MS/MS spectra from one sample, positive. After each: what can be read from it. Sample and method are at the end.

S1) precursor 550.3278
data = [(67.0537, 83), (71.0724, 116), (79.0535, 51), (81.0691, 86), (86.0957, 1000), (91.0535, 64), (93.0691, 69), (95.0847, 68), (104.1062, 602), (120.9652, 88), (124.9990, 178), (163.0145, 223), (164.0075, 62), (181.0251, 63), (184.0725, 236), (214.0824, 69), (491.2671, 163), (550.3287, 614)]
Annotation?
Ion formula probably C30H49NO6P+. Likely class: Glycerophospholipids. (p = 0.64). Retention 13.1 min.
Assigned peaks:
  67.0537: C5H7+
  79.0535: C6H7+
  81.0691: C6H9+
  86.0957: C5H12N+
  91.0535: C7H7+
  93.0691: C7H9+
  95.0847: C7H11+
  104.1062: C5H14NO+
  124.9990: C2H6O4P+
  163.0145: C5H8O4P+
  181.0251: C5H10O5P+
  184.0725: C5H15NO4P+
  214.0824: C6H17NO5P+
  550.3287: precursor
Ranked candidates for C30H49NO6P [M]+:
  CCC=CCC=CCC=CCC=CCC=CCC=CCCC(=O)OCC1COP(=O)(OCC[N+](C)(C)C)O1 (in silico) (9%)
  something else (91%)

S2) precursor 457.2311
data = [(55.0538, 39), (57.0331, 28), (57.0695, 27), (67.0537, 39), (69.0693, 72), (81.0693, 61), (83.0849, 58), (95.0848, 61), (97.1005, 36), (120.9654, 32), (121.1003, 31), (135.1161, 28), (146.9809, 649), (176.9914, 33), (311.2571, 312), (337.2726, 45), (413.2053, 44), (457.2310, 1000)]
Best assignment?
Small ions: 97.1005 C7H13+, 95.0848 C7H11+, 83.0849 C6H11+, 81.0693 C6H9+, 69.0693 C5H9+, 67.0537 C5H7+, 55.0538 C4H7+. Tentative formulas, best first: C21H39NaO7P+, score 0.19. Retention 13.0 min.

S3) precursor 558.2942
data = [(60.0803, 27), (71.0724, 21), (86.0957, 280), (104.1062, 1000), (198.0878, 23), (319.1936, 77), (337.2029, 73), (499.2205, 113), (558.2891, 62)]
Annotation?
A weak lead: LPC 18:2, C26H50NO7P, [M+K]+. (p = 0.58). Retention 13.1 min.
Assigned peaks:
  86.0957: C5H12N+
  104.1062: C5H14NO+
  499.2205: C23H41KO7P+
  558.2891: precursor

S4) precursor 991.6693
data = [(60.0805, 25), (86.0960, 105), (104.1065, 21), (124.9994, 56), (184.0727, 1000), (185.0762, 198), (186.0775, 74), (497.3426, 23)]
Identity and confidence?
Ion formula probably C48H101N2O14P2+. (p = 0.73). Retention 13.1 min.
Assigned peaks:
  86.0960: C5H12N+
  124.9994: C2H6O4P+
  184.0727: C5H15NO4P+

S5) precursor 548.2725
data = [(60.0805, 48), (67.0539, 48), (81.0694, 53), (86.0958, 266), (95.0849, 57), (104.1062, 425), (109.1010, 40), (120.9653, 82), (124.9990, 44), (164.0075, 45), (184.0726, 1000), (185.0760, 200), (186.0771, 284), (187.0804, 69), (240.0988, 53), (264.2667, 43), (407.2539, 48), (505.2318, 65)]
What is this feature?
Ion formula probably C27H44NNaO7P+. This scan alone may not settle the call. (p = 0.81). Retention 13.0 min.
Assigned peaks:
  60.0805: C3H10N+
  67.0539: C5H7+
  81.0694: C6H9+
  86.0958: C5H12N+
  95.0849: C7H11+
  104.1062: C5H14NO+
  109.1010: C8H13+
  164.0075: C2H8NNaO4P+
  264.2667: C18H34N+

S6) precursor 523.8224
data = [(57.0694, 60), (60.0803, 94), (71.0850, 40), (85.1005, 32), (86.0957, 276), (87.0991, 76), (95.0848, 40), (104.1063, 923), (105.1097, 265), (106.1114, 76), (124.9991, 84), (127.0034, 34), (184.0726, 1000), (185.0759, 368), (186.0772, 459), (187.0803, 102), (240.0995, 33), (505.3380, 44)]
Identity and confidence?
Small ions: 104.1063 C5H14NO+, 86.0957 C5H12N+, 60.0803 C3H10N+, 57.0694 C4H9+. Retention 13.1 min.

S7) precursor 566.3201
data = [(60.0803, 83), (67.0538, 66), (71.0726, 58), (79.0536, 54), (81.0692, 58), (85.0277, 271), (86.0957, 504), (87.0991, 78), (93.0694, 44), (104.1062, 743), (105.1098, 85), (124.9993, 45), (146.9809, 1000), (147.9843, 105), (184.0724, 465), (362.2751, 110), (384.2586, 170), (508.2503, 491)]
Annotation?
Probably LPC 20:4, C28H50NO7P, as [M+Na]+. (p = 0.73). Retention 13.0 min.
Assigned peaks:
  60.0803: C3H10N+
  67.0538: C5H7+
  79.0536: C6H7+
  81.0692: C6H9+
  85.0277: C4H5O2+
  86.0957: C5H12N+
  93.0694: C7H9+
  104.1062: C5H14NO+
  146.9809: C2H5NaO4P+

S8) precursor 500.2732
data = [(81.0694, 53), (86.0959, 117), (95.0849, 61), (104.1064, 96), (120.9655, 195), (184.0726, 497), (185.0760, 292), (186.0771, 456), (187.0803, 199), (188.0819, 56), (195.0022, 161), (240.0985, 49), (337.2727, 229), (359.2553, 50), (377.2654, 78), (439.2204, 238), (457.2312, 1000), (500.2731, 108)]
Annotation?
A weak lead: LPE 18:2, C23H44NO7P, [M+Na]+. (p = 0.60). Retention 13.1 min.
Assigned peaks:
  81.0694: C6H9+
  86.0959: C5H12N+
  95.0849: C7H11+
  104.1064: C5H14NO+
  195.0022: C3H9NaO6P+
  439.2204: C21H37NaO6P+
  457.2312: C21H39NaO7P+
  500.2731: precursor

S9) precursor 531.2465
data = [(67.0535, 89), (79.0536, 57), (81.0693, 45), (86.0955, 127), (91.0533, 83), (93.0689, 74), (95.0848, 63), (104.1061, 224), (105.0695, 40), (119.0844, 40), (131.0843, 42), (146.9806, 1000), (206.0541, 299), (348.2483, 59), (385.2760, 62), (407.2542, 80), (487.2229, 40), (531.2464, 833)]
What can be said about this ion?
Small ions: 104.1061 C5H14NO+, 95.0848 C7H11+, 93.0689 C7H9+, 91.0533 C7H7+, 86.0955 C5H12N+, 79.0536 C6H7+, 67.0535 C5H7+. Retention 13.1 min.

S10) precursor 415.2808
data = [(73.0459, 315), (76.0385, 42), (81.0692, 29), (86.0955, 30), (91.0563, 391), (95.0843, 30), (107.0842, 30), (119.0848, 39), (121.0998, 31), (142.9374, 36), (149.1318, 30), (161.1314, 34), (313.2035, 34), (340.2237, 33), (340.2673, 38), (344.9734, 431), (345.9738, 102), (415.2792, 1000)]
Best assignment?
Ion formula probably C24H40NaO4+. The call may need more than this one scan. Some main peaks are unassigned, so the spectrum may be mixed. Retention 13.0 min.

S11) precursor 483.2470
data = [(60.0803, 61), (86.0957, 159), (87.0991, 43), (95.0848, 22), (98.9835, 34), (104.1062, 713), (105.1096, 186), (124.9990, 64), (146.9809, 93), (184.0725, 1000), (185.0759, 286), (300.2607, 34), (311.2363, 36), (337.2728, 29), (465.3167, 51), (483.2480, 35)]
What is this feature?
Small ions: 104.1062 C5H14NO+, 86.0957 C5H12N+, 60.0803 C3H10N+. Retention 13.0 min.

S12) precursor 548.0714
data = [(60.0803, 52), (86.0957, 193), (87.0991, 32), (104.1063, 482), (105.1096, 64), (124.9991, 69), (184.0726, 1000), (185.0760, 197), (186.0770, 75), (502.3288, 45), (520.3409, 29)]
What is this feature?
Small ions: 104.1063 C5H14NO+, 86.0957 C5H12N+, 60.0803 C3H10N+. Retention 13.1 min.

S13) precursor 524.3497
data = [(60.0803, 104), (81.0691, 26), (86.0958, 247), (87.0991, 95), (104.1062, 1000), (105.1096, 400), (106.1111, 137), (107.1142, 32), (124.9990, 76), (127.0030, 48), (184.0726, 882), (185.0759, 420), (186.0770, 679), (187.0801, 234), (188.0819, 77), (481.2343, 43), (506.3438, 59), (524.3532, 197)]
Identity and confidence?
Small ions: 104.1062 C5H14NO+, 86.0958 C5H12N+, 60.0803 C3H10N+. Retention 13.1 min.

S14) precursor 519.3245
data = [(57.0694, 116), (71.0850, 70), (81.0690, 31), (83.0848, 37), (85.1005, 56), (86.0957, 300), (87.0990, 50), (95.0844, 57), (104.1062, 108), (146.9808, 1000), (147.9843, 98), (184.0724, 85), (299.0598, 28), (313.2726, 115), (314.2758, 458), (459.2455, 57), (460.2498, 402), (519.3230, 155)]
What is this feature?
A weak lead: LPC 16:0, C24H50NO7P, [M+Na]+. The selected precursor is its M+1 isotope peak. (p = 0.51). Retention 13.1 min.

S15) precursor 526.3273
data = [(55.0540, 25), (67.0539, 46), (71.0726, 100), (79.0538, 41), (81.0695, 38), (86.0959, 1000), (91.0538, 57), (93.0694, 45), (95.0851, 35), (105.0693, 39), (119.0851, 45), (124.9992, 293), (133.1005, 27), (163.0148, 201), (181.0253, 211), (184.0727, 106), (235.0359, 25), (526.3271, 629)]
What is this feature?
Tentative formulas, best first: C28H49NO6P+, score 0.58. If right, neutral C28H48NO6P, [M+H]+. Assuming C28H49NO6P+: fragments: 184.0727 C5H15NO4P+, 181.0253 C5H10O5P+, 163.0148 C5H8O4P+, 124.9992 C2H6O4P+, 119.0851 C9H11+, 93.0694 C7H9+, 91.0538 C7H7+, 86.0959 C5H12N+, 79.0538 C6H7+, 67.0539 C5H7+. Retention 13.1 min.

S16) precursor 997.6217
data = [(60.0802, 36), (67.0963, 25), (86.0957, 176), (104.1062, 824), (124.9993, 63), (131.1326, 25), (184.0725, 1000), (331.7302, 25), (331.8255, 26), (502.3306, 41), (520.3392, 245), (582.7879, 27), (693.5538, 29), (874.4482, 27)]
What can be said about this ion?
Small ions: 104.1062 C5H14NO+, 86.0957 C5H12N+. Retention 13.1 min.

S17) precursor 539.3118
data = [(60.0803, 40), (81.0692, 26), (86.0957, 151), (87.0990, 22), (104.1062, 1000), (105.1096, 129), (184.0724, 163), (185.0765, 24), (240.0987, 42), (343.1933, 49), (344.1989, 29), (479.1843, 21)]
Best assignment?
Small ions: 104.1062 C5H14NO+, 86.0957 C5H12N+. Retention 13.0 min.

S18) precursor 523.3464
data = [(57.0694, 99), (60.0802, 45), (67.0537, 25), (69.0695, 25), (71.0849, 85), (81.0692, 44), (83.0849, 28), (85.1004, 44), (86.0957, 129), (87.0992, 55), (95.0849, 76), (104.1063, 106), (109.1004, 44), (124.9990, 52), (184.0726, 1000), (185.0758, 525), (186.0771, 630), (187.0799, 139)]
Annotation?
Small ions: 104.1063 C5H14NO+, 95.0849 C7H11+, 86.0957 C5H12N+, 71.0849 C5H11+, 57.0694 C4H9+. Retention 13.0 min.

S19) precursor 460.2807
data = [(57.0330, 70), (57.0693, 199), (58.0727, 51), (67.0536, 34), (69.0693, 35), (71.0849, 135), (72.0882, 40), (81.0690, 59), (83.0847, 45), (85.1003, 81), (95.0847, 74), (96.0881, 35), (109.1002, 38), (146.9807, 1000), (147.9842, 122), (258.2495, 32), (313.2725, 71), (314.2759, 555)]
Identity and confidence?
Ion formula probably C23H43NO6P+. Another ion of the same compound would help confirm this. Retention 13.1 min.

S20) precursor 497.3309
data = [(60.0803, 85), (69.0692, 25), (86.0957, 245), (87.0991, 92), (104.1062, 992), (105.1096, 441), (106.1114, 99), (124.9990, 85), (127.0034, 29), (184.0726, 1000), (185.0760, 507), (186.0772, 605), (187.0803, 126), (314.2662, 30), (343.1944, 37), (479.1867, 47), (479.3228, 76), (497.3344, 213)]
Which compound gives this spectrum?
Small ions: 104.1062 C5H14NO+, 86.0957 C5H12N+, 60.0803 C3H10N+. Tentative formulas, best first: C25H45N4O6+, score 0.14. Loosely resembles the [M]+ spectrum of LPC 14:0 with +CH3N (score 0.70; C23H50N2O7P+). Retention 13.0 min.

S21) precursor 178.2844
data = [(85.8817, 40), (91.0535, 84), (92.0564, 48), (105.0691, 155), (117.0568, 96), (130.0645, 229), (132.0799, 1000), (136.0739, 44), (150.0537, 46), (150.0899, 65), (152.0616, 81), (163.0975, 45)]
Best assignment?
No confident match or formula. Retention 13.1 min.

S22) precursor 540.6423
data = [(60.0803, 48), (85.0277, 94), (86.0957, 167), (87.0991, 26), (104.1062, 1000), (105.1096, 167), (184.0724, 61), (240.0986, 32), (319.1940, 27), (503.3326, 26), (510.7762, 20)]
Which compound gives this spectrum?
Small ions: 104.1062 C5H14NO+, 86.0957 C5H12N+, 85.0277 C4H5O2+. Retention 13.1 min.

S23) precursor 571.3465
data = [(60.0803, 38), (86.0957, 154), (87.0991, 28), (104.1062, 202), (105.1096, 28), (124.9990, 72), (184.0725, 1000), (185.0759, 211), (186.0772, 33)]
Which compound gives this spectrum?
Ion formula probably C27H53N2NaO7P+. Another ion of the same compound would help confirm this. (p = 0.69). Retention 13.1 min.
Assigned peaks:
  86.0957: C5H12N+
  104.1062: C5H14NO+

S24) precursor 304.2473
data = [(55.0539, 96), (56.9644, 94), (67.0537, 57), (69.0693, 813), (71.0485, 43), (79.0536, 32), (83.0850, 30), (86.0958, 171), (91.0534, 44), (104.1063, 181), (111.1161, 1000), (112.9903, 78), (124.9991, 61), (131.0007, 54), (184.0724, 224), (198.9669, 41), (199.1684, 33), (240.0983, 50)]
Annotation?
Tentatively 2,2,4-Trimethyl-1,3-pentadienol diisobutyrate, CC(C)C(=O)OCC(C)(C)C(OC(=O)C(C)C)C(C)C or a related isomer (C16H30O4, [M+NH4]+). (p = 0.68). Retention 13.1 min.
Assigned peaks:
  55.0539: C4H7+
  67.0537: C5H7+
  69.0693: C5H9+
  71.0485: C4H7O+
  91.0534: C7H7+
  111.1161: C8H15+
Ranked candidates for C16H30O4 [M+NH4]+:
  2,2,4-Trimethyl-1,3-pentadienol diisobutyrate, CC(C)C(=O)OCC(C)(C)C(OC(=O)C(C)C)C(C)C (46%)
  (3-butanoyloxy-2,2,4-trimethylpentyl) butanoate, CCCC(=O)OCC(C)(C)C(OC(=O)CCC)C(C)C (6%)
  something else (48%)

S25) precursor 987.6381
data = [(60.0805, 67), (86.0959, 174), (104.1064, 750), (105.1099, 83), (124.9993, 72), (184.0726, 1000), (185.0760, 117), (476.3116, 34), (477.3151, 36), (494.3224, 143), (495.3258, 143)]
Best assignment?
Ion formula probably C48H97N2O14P2+. Likely class: Glycerophospholipids. (p = 0.88). Retention 13.0 min.
Assigned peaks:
  60.0805: C3H10N+
  86.0959: C5H12N+
  104.1064: C5H14NO+
  124.9993: C2H6O4P+
  184.0726: C5H15NO4P+

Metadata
Organism or sample type: Homo sapiens
Acquired on: Orbitrap Fusion Lumos
Run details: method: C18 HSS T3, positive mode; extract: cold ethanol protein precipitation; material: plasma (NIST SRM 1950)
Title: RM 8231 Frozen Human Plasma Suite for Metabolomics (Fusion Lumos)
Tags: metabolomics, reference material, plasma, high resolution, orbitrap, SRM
